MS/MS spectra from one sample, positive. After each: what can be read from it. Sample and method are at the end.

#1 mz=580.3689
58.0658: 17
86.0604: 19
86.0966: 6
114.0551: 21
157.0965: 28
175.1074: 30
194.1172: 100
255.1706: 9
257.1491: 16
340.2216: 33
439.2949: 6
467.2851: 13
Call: Fragment formulas: 340.2216 C17H30N3O4+, 194.1172 C11H16NO2+, 175.1074 C7H15N2O3+. Likely 3-Valinedestruxin B, CCC(C)C1NC(=O)C2CCCN2C(=O)C(CC(C)C)OC(=O)CCNC(=O)C(C)N(C)C(=O)C(C(C)C)NC1=O or a close isomer (C29H49N5O7, [M+H]+). Likely class: Peptidomimetics. Observed at 8.7 min.

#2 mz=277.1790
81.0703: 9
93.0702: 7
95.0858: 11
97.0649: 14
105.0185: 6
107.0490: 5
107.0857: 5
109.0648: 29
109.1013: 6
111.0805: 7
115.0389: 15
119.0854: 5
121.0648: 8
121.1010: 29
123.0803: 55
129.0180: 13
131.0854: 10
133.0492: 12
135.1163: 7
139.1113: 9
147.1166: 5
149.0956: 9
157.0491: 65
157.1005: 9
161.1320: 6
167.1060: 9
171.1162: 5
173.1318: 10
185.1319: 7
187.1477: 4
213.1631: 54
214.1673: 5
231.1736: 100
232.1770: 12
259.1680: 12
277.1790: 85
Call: Neutral losses: CH2O2 to 231.1736, CH2O2 + H2O to 213.1631. Peaks explained: 231.1736 C16H23O+, 213.1631 C16H21+, 123.0803 C8H11O+, 121.1010 C9H13+. Tentatively 13-Keto-8(14)-Podocarpen-18-oic acid, CC1(C(=O)O)CCCC2(C)C3CCC(=O)C=C3CCC12 (C17H24O3, [M+H]+). Observed at 8.8 min.
Ranked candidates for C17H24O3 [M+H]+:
  13-Keto-8(14)-Podocarpen-18-oic acid, CC1(C(=O)O)CCCC2(C)C3CCC(=O)C=C3CCC12 0.59
  CC1(C(=O)O)CCC2C(CCC3=CC(=O)CCC32C)C1 0.04
  CC(C)=C1CC(C)(C(=O)O)C23CCCC12CC(=O)CC3 0.03
  none of these 0.34

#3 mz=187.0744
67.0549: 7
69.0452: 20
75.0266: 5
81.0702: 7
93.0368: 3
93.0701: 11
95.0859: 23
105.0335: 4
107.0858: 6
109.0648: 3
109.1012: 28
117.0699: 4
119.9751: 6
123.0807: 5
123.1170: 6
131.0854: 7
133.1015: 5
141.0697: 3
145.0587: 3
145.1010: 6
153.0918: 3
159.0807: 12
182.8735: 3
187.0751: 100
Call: Neutral losses: CO to 159.0807, CH2O2 to 141.0697. Peaks explained: 159.0807 C11H11O+, 131.0854 C10H11+, 67.0549 C5H7+. Tentative composition C12H11O2+. Observed at 8.8 min.

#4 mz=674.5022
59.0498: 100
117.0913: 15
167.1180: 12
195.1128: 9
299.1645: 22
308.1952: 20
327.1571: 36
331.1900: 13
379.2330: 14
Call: By mass alone: 167.1180 C9H15N2O+, 117.0913 C6H13O2+, 59.0498 C3H7O+. No formula scored well. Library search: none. Observed at 8.8 min.

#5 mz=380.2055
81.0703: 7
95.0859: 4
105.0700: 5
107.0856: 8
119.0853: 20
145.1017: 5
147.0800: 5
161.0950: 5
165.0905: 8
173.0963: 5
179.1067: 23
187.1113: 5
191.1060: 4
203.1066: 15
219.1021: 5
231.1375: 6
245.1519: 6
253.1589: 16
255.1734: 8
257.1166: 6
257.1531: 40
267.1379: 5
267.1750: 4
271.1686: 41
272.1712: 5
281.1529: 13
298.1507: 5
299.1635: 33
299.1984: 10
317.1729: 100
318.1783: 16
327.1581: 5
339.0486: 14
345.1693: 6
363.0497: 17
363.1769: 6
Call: Main product ions: 299.1635 C19H23O3+, 271.1686 C18H23O2+, 257.1531 C17H21O2+, 253.1589 C18H21O+, 179.1067 C11H15O2+, 119.0853 C9H11+. C20H30NO6+; most likely C20H26O6 as [M+NH4]+. No structure assigned. Observed at 8.8 min.

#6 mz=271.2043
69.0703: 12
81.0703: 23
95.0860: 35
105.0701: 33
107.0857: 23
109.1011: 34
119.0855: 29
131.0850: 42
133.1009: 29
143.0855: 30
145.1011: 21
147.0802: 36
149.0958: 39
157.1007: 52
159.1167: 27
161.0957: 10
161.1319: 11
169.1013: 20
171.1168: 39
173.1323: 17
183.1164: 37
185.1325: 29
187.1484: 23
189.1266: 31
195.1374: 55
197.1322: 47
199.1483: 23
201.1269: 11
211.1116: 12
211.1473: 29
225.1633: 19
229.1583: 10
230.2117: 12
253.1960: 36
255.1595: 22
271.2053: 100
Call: Neutral losses: C3H6 to 229.1583, C2H6O to 225.1633. Peaks explained: 197.1322 C15H17+, 157.1007 C12H13+, 149.0958 C10H13O+, 131.0850 C10H11+. The ion is C19H27O+. Likely class: Prenol lipids. Observed at 8.8 min.

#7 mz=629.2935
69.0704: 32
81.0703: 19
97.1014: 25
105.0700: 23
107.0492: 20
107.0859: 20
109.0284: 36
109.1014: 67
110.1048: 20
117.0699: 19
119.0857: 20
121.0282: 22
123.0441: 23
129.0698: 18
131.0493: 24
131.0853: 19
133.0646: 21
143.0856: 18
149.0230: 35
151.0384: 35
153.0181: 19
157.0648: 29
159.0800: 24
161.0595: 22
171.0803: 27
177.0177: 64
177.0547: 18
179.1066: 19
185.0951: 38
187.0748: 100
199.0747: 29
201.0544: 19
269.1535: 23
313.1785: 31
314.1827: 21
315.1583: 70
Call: Fragment formulas: 315.1583 C19H23O4+, 187.0748 C12H11O2+, 177.0177 C9H5O4+, 109.1014 C8H13+. Tentative composition C34H45O11+. Observed at 8.8 min.

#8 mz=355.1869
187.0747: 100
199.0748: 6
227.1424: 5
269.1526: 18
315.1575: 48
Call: Fragment formulas: 269.1526 C18H21O2+, 199.0748 C13H11O2+, 187.0747 C12H11O2+. C20H28NaO4+; most likely C20H28O4 as [M+Na]+. No structure assigned. Observed at 8.9 min.

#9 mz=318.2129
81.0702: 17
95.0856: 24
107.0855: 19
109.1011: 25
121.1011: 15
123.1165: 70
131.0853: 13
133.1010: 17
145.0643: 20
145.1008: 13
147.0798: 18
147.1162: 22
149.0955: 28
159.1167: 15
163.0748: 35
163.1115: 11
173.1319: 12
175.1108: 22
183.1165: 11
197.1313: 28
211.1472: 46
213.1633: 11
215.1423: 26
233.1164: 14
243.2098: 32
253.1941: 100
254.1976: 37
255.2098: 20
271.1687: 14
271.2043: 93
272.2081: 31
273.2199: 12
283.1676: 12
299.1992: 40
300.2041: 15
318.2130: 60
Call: Tentative composition C20H29O3+. What was isolated is the M+1 isotope of that ion. Observed at 8.9 min.

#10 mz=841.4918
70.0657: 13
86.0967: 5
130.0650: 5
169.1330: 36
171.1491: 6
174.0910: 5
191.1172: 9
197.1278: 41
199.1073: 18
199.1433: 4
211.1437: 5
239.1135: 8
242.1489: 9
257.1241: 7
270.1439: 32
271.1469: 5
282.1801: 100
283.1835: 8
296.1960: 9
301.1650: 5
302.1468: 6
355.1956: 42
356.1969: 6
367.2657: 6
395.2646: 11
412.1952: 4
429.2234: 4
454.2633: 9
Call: By mass alone: 171.1491 C9H19N2O+, 130.0650 C9H8N+, 70.0657 C4H8N+. No formula scored well. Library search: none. Observed at 9.0 min.

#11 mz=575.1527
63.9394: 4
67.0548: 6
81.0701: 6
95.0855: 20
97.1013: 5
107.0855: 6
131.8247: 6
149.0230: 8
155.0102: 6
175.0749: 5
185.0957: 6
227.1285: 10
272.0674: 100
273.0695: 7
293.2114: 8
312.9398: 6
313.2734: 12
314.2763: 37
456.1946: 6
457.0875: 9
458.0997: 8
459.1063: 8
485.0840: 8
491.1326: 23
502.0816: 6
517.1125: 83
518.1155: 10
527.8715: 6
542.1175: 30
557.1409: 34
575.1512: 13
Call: Peaks explained: 517.1125 C28H21O10+, 491.1326 C27H23O9+, 459.1063 C26H19O8+, 149.0230 C8H5O3+, 95.0855 C7H11+, 81.0701 C6H9+. [M+H]+ of C31H26O11; a weak lead is Aurasperone F, COc1cc(OC)c2c(O)c3c(=O)cc(C)oc3c(-c3c(O)cc4cc5c(c(O)c4c3OC)C(=O)CC(C)(O)O5)c2c1 or something close to it. Observed at 9.1 min.
Ranked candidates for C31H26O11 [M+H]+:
  Aurasperone F, COc1cc(OC)c2c(O)c3c(=O)cc(C)oc3c(-c3c(O)cc4cc5c(c(O)c4c3OC)C(=O)CC(C)(O)O5)c2c1 0.05
  Nigerasperone C, COc1cc(OC)c2c(O)c3c(c(-c4c(OC)c5c(O)c6c(O)cc(C)oc6cc5cc4=O)c2c1)OC(C)(O)CC3=O 0.04
  COc1cc(OC)c2c(O)c3c(c(-c4c(O)cc5cc(O)c6c(=O)cc(C)oc6c5c4OC)c2c1)OC(C)(O)CC3=O 0.04
  none of these 0.87

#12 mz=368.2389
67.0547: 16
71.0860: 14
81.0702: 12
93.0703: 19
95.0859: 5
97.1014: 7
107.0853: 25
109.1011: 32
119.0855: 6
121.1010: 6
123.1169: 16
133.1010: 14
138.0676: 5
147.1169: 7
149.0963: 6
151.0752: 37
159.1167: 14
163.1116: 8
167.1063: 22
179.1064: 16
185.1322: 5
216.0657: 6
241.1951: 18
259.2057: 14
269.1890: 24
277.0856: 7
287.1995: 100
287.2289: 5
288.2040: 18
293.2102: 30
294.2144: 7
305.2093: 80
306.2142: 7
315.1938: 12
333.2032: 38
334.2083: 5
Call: Neutral losses: H2O + NH3 to 333.2032. By mass alone: 123.1169 C9H15+, 109.1011 C8H13+, 107.0853 C8H11+, 93.0703 C7H9+, 67.0547 C5H7+. No formula scored well. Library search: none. Observed at 9.1 min.

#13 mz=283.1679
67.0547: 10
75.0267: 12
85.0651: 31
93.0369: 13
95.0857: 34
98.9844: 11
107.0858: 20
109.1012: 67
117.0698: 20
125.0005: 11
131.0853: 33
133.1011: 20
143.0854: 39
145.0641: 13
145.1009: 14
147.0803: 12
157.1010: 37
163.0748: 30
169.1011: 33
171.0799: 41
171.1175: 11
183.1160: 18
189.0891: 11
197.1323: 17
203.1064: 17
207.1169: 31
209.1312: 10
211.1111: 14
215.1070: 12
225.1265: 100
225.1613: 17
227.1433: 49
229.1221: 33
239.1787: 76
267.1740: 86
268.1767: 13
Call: Neutral losses: CO2 to 239.1787, C5H8 to 215.1070. Tentative composition C19H23O2+. Observed at 9.1 min.

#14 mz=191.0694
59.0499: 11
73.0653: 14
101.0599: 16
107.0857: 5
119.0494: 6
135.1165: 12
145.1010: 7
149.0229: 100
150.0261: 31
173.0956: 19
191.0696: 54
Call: Neutral losses: C3H6 to 149.0229. Assigned ions: 149.0229 C8H5O3+, 59.0499 C3H7O+. Tentative composition C11H11O3+. Observed at 9.1 min.

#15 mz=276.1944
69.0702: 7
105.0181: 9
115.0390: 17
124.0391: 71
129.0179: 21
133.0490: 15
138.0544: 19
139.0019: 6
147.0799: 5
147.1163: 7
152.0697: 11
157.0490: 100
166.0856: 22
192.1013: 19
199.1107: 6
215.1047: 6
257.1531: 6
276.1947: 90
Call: The ion is C17H26NO2+. Another ion of the same compound would help confirm this. Observed at 9.1 min.

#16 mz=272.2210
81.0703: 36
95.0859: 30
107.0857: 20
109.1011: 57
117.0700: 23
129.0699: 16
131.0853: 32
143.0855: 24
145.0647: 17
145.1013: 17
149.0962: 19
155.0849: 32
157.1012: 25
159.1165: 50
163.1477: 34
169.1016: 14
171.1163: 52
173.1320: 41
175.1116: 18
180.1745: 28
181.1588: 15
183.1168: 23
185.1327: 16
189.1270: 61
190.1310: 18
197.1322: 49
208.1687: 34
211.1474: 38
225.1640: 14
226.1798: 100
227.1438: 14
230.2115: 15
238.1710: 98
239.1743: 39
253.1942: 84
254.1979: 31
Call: Neutral losses: C2H2O to 230.2115, C2H6O to 226.1798, C3H9NO2 to 181.1588. Fragments: 226.1798 C13H24NO2+, 159.1165 C12H15+, 109.1011 C8H13+. The ion is C15H30NO3+. Observed at 9.2 min.

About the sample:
Listed for the study as a whole: Bacteria, Fungi
MS platform: Q Exactive Plus
Sample: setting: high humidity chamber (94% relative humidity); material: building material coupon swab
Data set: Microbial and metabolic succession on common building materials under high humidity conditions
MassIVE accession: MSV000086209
